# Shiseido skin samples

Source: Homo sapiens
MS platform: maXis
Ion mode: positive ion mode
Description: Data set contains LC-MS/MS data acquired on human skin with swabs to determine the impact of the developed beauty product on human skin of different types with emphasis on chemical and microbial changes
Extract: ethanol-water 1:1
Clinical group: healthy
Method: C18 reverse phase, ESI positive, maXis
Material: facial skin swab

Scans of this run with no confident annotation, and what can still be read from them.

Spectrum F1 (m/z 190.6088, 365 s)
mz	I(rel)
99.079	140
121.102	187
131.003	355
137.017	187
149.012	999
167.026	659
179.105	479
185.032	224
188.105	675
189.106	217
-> No annotation.

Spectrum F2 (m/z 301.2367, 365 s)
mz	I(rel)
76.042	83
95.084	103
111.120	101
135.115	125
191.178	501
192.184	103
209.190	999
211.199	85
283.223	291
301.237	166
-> C17H33O4+; most likely C17H32O4 as [M+H]+. No structure assigned. A better scan would help confirm this.
Peaks: m/z 95.084 C7H11+ | m/z 191.178 C14H23+ | m/z 209.190 C14H25O+ | m/z 301.237 C17H33O4+ precursor

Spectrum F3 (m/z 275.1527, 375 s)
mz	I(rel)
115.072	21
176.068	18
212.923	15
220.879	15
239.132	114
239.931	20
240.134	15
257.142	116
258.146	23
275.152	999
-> Candidate ion formulas, none certain: C14H19N4O2+ 0.09. Precursor loses H2O to 257.142, 2 H2O to 239.132.

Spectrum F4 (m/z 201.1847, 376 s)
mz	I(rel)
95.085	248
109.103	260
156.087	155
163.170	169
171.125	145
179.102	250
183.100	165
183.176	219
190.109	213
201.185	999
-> Best ion formula, uncertain: C12H25O2+. A better scan would help confirm this.

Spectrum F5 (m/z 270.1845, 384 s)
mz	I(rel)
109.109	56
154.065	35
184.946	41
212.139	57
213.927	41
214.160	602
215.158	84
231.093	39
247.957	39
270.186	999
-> C18H24NO+; most likely C18H23NO as [M+H]+. No structure assigned. A better scan would help confirm this.
Peaks: m/z 154.065 C11H8N+ | m/z 214.160 C15H20N+ | m/z 270.186 C18H24NO+ precursor

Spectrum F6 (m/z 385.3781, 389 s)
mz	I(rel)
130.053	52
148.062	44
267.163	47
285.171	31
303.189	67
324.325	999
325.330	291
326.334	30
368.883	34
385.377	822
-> Best ion formula, uncertain: C23H49N2O2+.
Peaks: m/z 324.325 C21H42NO+ | m/z 385.377 C23H49N2O2+ precursor
Structure candidates for C23H48N2O2 [M+H]+, most likely first: N,N-dimethyl-3-(octadecanoylamino)propan-1-amine oxide, CCCCCCCCCCCCCCCCCC(=O)NCCC[N+](C)(C)[O-], p=49% | not listed, p=51%

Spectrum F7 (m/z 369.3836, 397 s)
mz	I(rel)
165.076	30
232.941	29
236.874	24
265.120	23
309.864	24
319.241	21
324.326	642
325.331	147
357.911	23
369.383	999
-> Likely Stearamidopropyl dimethylamine, CCCCCCCCCCCCCCCCCC(=O)NCCCN(C)C or a close isomer (C23H48N2O, [M+H]+). Class: Fatty Acyls. A better scan would help confirm this.
Peaks: m/z 324.326 C21H42NO+ | m/z 369.383 C23H49N2O+ precursor
Structure candidates for C23H48N2O [M+H]+, most likely first: Stearamidopropyl dimethylamine, CCCCCCCCCCCCCCCCCC(=O)NCCCN(C)C, p=76% | not listed, p=24%

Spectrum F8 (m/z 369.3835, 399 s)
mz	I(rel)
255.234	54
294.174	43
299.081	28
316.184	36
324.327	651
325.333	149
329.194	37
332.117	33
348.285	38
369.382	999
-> Best ion formula, uncertain: C23H49N2O+.
Peaks: m/z 324.327 C21H42NO+ | m/z 369.382 C23H49N2O+ precursor
Structure candidates for C23H48N2O [M+H]+, most likely first: Stearamidopropyl dimethylamine, CCCCCCCCCCCCCCCCCC(=O)NCCCN(C)C, p=47% | N-[3-(dimethylamino)propyl]-16-methylheptadecanamide, CC(C)CCCCCCCCCCCCCCC(=O)NCCCN(C)C, p=4% | not listed, p=49%

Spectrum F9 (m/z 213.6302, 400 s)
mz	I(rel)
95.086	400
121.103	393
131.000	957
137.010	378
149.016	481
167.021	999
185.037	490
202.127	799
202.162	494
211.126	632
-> Unknown.

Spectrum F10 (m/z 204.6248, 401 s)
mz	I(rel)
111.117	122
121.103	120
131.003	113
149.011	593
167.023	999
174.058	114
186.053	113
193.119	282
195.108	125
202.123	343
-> Unassigned.

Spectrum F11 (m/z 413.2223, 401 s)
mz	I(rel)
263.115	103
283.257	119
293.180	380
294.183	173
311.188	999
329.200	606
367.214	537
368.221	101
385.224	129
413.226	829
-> Candidate ion formulas, none certain: C19H33N4O4S+ 0.13. Precursor loses CO to 385.224, CH2O2 to 367.214.

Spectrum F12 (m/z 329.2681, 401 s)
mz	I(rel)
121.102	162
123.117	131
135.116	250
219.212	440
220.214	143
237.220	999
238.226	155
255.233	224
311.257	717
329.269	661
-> Likely the lipid MG 16:1 (C19H36O4, [M+H]+).
Peaks: m/z 121.102 C9H13+ | m/z 123.117 C9H15+ | m/z 135.116 C10H15+ | m/z 219.212 C16H27+ | m/z 237.220 C16H29O+ | m/z 255.233 C16H31O2+ | m/z 311.257 C19H35O3+ | m/z 329.269 C19H37O4+ precursor

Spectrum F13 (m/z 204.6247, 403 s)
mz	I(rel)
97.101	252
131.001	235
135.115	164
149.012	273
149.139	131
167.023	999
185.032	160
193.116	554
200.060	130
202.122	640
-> Unassigned.

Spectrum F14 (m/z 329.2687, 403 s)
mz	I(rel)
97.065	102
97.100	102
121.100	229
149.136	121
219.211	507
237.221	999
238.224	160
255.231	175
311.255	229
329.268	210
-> Likely the lipid MG 16:1 (C19H36O4, [M+H]+).
Peaks: m/z 97.065 C6H9O+ | m/z 97.100 C7H13+ | m/z 121.100 C9H13+ | m/z 219.211 C16H27+ | m/z 237.221 C16H29O+ | m/z 255.231 C16H31O2+ | m/z 311.255 C19H35O3+ | m/z 329.268 C19H37O4+ precursor

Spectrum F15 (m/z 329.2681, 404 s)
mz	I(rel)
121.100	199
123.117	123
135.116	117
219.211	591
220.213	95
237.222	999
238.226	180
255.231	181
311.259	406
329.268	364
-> Likely the lipid MG 16:1 (C19H36O4, [M+H]+).
Peaks: m/z 121.100 C9H13+ | m/z 123.117 C9H15+ | m/z 135.116 C10H15+ | m/z 219.211 C16H27+ | m/z 237.222 C16H29O+ | m/z 255.231 C16H31O2+ | m/z 311.259 C19H35O3+ | m/z 329.268 C19H37O4+ precursor

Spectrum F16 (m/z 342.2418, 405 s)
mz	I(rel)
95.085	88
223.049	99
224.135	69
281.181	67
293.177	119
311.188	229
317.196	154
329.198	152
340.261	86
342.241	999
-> Unassigned.

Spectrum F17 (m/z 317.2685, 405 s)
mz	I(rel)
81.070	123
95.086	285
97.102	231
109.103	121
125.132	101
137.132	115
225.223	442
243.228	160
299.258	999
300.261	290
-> Likely the lipid MG 15:0 (C18H36O4, [M+H]+).
Peaks: m/z 81.070 C6H9+ | m/z 95.086 C7H11+ | m/z 97.102 C7H13+ | m/z 109.103 C8H13+ | m/z 125.132 C9H17+ | m/z 137.132 C10H17+ | m/z 225.223 C15H29O+ | m/z 299.258 C18H35O3+

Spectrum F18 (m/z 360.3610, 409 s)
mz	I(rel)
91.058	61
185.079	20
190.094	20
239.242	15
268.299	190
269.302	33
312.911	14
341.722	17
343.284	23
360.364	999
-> Likely Cetalkonium, CCCCCCCCCCCCCCCC[N+](C)(C)Cc1ccccc1 or a close isomer (C25H46N, [M]+). Class: Benzene and substituted derivatives. A better scan would help confirm this.
Peaks: m/z 268.299 C18H38N+ | m/z 360.364 C25H46N+ precursor
Structure candidates for C25H46N [M]+, most likely first: Cetalkonium, CCCCCCCCCCCCCCCC[N+](C)(C)Cc1ccccc1, p=38% | not listed, p=62%

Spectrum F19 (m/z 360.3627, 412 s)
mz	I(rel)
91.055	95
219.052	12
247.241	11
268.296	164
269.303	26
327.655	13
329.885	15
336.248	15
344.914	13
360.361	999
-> Composition C25H46N+; not identified further. A better scan would help confirm this.

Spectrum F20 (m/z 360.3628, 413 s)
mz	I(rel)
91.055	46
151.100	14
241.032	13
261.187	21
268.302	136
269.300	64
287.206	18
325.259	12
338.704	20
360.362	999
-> [M]+ of C25H46N; a weak lead is Cetalkonium, CCCCCCCCCCCCCCCC[N+](C)(C)Cc1ccccc1 or something close to it. Class: Benzene and substituted derivatives. A better scan would help confirm this.
Peaks: m/z 91.055 C7H7+ | m/z 268.302 C18H38N+ | m/z 360.362 C25H46N+ precursor
Structure candidates for C25H46N [M]+, most likely first: Cetalkonium, CCCCCCCCCCCCCCCC[N+](C)(C)Cc1ccccc1, p=61% | benzyl-diethyl-tetradecylazanium, CCCCCCCCCCCCCC[N+](CC)(CC)Cc1ccccc1, p=3% | not listed, p=36%

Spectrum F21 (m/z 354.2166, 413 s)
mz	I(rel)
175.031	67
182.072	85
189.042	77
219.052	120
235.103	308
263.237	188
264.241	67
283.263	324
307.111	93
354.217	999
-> Unassigned.

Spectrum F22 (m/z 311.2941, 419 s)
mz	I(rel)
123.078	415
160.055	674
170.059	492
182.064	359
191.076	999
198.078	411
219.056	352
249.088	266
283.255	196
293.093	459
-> Best ion formula, uncertain: C20H39O2+. A better scan would help confirm this.

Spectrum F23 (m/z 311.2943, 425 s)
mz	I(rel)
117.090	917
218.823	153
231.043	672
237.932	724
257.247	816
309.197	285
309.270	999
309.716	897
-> Best ion formula, uncertain: C20H39O2+. A better scan would help confirm this.

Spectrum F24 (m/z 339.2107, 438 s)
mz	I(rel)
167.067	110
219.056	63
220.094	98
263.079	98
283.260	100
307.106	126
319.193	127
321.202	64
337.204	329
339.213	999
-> Precursor loses H2O to 321.202.

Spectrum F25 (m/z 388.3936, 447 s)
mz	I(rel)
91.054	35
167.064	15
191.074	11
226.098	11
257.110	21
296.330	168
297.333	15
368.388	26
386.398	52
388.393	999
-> [M]+ of C27H50N; a weak lead is N-Benzyldimethylstearyl ammonium, CCCCCCCCCCCCCCCCCC[N+](C)(C)Cc1ccccc1 or something close to it. Class: Benzene and substituted derivatives.
Peaks: m/z 91.054 C7H7+ | m/z 296.330 C20H42N+ | m/z 388.393 C27H50N+ precursor
Structure candidates for C27H50N [M]+, most likely first: N-Benzyldimethylstearyl ammonium, CCCCCCCCCCCCCCCCCC[N+](C)(C)Cc1ccccc1, p=58% | benzyl-methyl-octyl-undecylazanium, CCCCCCCCCCC[N+](C)(CCCCCCCC)Cc1ccccc1, p=7% | benzyl-diethyl-hexadecylazanium, CCCCCCCCCCCCCCCC[N+](CC)(CC)Cc1ccccc1, p=4% | benzyl-dimethyl-(16-methylheptadecyl)azanium, CC(C)CCCCCCCCCCCCCCC[N+](C)(C)Cc1ccccc1, p=3% | not listed, p=28%

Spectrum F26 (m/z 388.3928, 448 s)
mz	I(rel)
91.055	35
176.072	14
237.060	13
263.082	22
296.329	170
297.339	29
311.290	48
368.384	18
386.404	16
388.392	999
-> [M]+ of C27H50N; a weak lead is N-Benzyldimethylstearyl ammonium, CCCCCCCCCCCCCCCCCC[N+](C)(C)Cc1ccccc1 or something close to it. Class: Benzene and substituted derivatives.
Peaks: m/z 91.055 C7H7+ | m/z 296.329 C20H42N+ | m/z 388.392 C27H50N+ precursor
Structure candidates for C27H50N [M]+, most likely first: N-Benzyldimethylstearyl ammonium, CCCCCCCCCCCCCCCCCC[N+](C)(C)Cc1ccccc1, p=58% | benzyl-methyl-octyl-undecylazanium, CCCCCCCCCCC[N+](C)(CCCCCCCC)Cc1ccccc1, p=6% | benzyl-diethyl-hexadecylazanium, CCCCCCCCCCCCCCCC[N+](CC)(CC)Cc1ccccc1, p=4% | not listed, p=32%

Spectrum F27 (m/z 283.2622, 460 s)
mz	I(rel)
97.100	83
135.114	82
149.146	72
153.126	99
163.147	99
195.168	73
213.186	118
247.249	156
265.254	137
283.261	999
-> Best ion formula, uncertain: C18H35O2+.

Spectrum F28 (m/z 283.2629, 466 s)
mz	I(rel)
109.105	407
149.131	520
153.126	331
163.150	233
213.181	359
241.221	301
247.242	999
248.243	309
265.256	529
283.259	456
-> Composition C18H35O2+; not identified further. Some main peaks are unassigned, so the spectrum may be mixed.

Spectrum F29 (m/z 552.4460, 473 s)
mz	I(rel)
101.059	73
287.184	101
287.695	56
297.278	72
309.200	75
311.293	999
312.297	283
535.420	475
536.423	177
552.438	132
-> C29H62NO8+; most likely C29H58O8 as [M+NH4]+. No structure assigned.

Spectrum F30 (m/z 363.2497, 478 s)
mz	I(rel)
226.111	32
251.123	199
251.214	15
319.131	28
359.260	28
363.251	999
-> Best ion formula, uncertain: C20H36NaO4+.
Peaks: m/z 251.123 C12H20NaO4+ | m/z 363.251 C20H36NaO4+ precursor
Structure candidates for C20H36O4 [M+Na]+, most likely first: Bis(2-ethylhexyl), CCCCC(CC)COC(=O)C=CC(=O)OCC(CC)CCCC, p=36% | not listed, p=64%

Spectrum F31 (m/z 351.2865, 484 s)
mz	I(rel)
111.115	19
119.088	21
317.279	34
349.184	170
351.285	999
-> Best ion formula, uncertain: C20H40NaO3+. Another ion of the same compound would help confirm this.

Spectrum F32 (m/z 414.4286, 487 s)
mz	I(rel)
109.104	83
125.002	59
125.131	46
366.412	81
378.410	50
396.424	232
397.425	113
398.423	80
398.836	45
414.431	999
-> Best ion formula, uncertain: C26H56NO2+. A better scan would help confirm this.

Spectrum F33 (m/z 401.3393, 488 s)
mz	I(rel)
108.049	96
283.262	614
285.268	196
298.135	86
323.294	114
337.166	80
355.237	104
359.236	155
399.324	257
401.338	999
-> Best ion formula, uncertain: C27H45O2+. A better scan would help confirm this.

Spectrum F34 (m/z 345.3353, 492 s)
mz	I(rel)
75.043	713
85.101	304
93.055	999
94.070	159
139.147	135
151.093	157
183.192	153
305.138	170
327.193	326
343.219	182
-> Best ion formula, uncertain: C21H45O3+. A better scan would help confirm this.
Peaks: m/z 75.043 C3H7O2+ | m/z 85.101 C6H13+ | m/z 93.055 C3H9O3+ | m/z 139.147 C10H19+
